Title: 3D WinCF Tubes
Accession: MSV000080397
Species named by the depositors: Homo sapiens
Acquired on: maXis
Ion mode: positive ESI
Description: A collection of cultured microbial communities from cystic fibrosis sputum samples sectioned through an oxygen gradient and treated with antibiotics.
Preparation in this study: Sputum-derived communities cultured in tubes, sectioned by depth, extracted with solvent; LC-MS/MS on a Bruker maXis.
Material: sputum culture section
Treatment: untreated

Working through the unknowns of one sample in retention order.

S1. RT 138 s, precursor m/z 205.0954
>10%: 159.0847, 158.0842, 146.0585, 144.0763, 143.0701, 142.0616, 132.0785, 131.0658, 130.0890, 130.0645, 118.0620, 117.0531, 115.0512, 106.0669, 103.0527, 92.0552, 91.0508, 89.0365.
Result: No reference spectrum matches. Formula: undetermined. Small ions: 130.0645 C9H8N+. Commonly read as 130.0645 (indole methylene), though other structures fit.

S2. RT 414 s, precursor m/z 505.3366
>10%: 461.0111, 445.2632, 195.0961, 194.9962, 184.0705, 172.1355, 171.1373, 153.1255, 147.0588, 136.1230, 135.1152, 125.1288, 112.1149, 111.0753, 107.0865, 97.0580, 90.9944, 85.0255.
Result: [M+H]+ of C26H48O9; a weak lead is Rha-C10-C10, CCCCCCCC(CC(=O)O)OC(=O)CC(CCCCCCC)OC1OC(C)C(O)C(O)C1O or something close to it. Much of the strong signal is not assigned to this ion.

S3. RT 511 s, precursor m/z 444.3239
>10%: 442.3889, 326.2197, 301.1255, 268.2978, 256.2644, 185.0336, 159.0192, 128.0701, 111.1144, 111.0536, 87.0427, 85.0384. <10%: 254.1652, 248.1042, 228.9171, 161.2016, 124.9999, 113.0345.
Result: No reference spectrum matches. Formula: undetermined. Small ions: 87.0427 C4H7O2+, 85.0384 C3H5N2O+.

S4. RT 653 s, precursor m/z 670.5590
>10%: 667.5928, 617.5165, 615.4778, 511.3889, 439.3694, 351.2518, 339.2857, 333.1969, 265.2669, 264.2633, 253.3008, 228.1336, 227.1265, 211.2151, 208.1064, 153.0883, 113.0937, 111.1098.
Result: Best ion formula, uncertain: C39H76NO7+. The call may need more than this one scan. Much of the strong signal is not assigned to this ion.
